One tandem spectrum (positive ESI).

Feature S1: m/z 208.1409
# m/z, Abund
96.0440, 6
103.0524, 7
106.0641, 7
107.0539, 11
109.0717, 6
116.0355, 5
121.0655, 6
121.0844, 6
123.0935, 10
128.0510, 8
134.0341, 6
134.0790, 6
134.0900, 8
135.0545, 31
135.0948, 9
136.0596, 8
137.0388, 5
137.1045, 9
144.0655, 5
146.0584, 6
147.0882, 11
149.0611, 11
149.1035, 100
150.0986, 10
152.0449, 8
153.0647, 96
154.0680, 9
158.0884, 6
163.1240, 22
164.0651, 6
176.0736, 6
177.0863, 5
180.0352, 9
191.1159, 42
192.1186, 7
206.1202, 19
Low-mass fragments fit 134.0790 C5H12NO3+. No confident formula. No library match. Retention time: 46 s.

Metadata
Source given for the study: animalia
Mass spectrometer: maXis
Preparation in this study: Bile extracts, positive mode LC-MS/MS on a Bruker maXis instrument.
Method: positive mode LC-MS/MS, maXis
Material: bile
Project: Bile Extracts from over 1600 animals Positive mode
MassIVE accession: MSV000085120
